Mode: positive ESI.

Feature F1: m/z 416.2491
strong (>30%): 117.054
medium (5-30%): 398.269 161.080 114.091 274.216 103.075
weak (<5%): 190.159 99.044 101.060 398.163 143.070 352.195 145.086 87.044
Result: Tentative formulas, best first: C17H38NO10+ 0.21. Fragments with one fitting formula: 161.080 C7H13O4+, 117.054 C5H9O3+, 114.091 C6H12NO+, 103.075 C5H11O2+. Eluted at 286 s.

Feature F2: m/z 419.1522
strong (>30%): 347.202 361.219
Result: Ion formula probably C16H28NaO11+. This ion alone may not settle the call. Eluted at 293 s.

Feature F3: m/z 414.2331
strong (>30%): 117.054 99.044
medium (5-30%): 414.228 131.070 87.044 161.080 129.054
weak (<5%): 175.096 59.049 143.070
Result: [M+NH4]+ of C17H32O10; a weak lead is COC(=O)CCOCCOCCOCCOCCOCCOCC(=O)OC or something close to it. Class: Carboxylic acids and derivatives. Eluted at 294 s.
Fragment ions: 87.044 C4H7O2+; 99.044 C5H7O2+; 117.054 C5H9O3+; 129.054 C6H9O3+; 131.070 C6H11O3+; 161.080 C7H13O4+; 175.096 C8H15O4+; 414.228 C17H36NO10+ (precursor)
Structure candidates for C17H32O10 [M+NH4]+, most likely first: COC(=O)CCOCCOCCOCCOCCOCCOCCC(=O)O (22%); COC(=O)CCOCCOCCOCCOCCOCCOCC(=O)OC (10%); something else (68%)

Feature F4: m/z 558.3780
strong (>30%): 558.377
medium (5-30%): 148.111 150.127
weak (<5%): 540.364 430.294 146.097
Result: Fragments with one fitting formula: 150.127 C10H16N+, 148.111 C10H14N+. Eluted at 406 s.

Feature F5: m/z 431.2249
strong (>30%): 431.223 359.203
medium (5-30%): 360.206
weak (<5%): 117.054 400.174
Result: Tentative formulas, best first: C25H35O4S+ 0.52. If right, neutral C25H34O4S, [M+H]+. Under C25H35O4S+: main product ions: 359.203 C22H31O2S+, 117.054 C5H9O3+. Eluted at 421 s.

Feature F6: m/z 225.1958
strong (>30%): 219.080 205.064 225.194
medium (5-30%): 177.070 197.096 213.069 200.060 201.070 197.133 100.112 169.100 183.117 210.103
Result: The ion is C13H25N2O+. This scan alone may not settle the call. Eluted at 451 s.

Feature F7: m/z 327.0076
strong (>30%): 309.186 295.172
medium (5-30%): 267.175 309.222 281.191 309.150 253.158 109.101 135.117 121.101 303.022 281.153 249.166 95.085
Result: Ion formula probably C9H19Cl3O4P+. This scan alone may not settle the call. Eluted at 502 s.

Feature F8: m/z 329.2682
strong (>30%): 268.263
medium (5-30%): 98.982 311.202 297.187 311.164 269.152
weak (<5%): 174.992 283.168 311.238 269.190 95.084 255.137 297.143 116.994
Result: Ion formula probably C19H37O4+. This ion alone may not settle the call. Eluted at 514 s.

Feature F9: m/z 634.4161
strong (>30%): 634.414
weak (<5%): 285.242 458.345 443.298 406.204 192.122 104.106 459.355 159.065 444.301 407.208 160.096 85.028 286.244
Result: Fragments with one fitting formula: 160.096 C7H14NO3+, 104.106 C5H14NO+, 85.028 C4H5O2+. Eluted at 546 s.

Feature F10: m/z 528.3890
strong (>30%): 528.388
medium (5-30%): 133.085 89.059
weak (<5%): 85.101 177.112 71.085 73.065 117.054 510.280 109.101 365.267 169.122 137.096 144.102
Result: Ion formula probably C29H54NO7+. Eluted at 557 s.
Fragment ions: 71.085 C5H11+; 73.065 C4H9O+; 85.101 C6H13+; 109.101 C8H13+; 117.054 C5H9O3+; 137.096 C9H13O+; 144.102 C7H14NO2+; 169.122 C10H17O2+; 365.267 C22H37O4+; 528.388 C29H54NO7+ (precursor)

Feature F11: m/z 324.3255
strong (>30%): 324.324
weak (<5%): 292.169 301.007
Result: Ion formula probably C21H42NO+. May be an in-source fragment. Eluted at 587 s.

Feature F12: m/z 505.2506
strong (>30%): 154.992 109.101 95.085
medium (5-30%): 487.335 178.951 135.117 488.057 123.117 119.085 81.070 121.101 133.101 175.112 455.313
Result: Fragments with one fitting formula: 133.101 C10H13+, 123.117 C9H15+, 119.085 C9H11+, 109.101 C8H13+, 95.085 C7H11+, 81.070 C6H9+. Eluted at 599 s.

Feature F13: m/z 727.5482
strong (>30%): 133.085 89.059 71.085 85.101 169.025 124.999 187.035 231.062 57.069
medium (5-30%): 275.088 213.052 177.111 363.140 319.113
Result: Tentative formulas, best first: C38H80O10P+ 0.31. Fragments with one fitting formula: 133.085 C6H13O3+, 89.059 C4H9O2+, 85.101 C6H13+, 71.085 C5H11+, 57.069 C4H9+. Eluted at 664 s.

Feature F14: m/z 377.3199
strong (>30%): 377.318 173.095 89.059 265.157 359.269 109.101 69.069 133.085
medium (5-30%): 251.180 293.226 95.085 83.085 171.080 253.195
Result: Ion formula probably C28H41+. This spectrum alone may not be enough to confirm it. Eluted at 676 s.

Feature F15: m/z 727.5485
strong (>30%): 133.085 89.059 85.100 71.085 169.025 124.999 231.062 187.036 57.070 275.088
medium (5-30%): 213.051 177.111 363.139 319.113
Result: Tentative formulas, best first: C38H80O10P+ 0.12. Fragments with one fitting formula: 133.085 C6H13O3+, 89.059 C4H9O2+, 85.100 C6H13+, 71.085 C5H11+, 57.070 C4H9+. Eluted at 685 s.

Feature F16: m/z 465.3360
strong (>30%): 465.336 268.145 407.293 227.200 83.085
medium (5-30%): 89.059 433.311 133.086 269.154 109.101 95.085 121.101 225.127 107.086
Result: Ion formula probably C31H45O3+. Eluted at 688 s.
Fragment ions: 83.085 C6H11+; 95.085 C7H11+; 107.086 C8H11+; 109.101 C8H13+; 121.101 C9H13+; 225.127 C16H17O+; 227.200 C14H27O2+; 268.145 C18H20O2+•; 407.293 C28H39O2+; 465.336 C31H45O3+ (precursor)
Structure candidates for C31H44O3 [M+H]+, most likely first: CC(=CCC1=C(C)C(=O)c2ccccc2C1=O)CCCC(C)CCCC(C)CCCC(C)C=O (21%); something else (79%)

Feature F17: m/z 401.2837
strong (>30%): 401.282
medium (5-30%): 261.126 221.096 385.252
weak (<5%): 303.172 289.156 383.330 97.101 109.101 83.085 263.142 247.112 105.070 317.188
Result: Fragments with one fitting formula: 109.101 C8H13+, 105.070 C8H9+, 97.101 C7H13+, 83.085 C6H11+. Eluted at 690 s.

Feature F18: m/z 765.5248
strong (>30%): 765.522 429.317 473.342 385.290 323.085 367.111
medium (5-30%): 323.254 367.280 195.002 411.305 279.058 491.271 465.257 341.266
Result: Ion formula probably C45H74NaO8+. This ion alone may not settle the call. Eluted at 714 s.
Fragment ions: 323.254 C18H36NaO3+; 341.266 C20H37O4+; 367.280 C20H40NaO4+; 385.290 C20H42NaO5+; 429.317 C22H46NaO6+; 473.342 C24H50NaO7+; 765.522 C45H74NaO8+ (precursor)

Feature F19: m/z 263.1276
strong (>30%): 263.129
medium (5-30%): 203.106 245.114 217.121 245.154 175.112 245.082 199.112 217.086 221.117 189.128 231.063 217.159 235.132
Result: Losses from the precursor: CH2O2 to 217.121, C2H6O to 217.086, C2H4O2 to 203.106, CH2O2 + H2O to 199.112. Eluted at 952 s.

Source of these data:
Source given for the study: environmental samples
Mass spectrometer: LTQ Orbitrap Elite
Material: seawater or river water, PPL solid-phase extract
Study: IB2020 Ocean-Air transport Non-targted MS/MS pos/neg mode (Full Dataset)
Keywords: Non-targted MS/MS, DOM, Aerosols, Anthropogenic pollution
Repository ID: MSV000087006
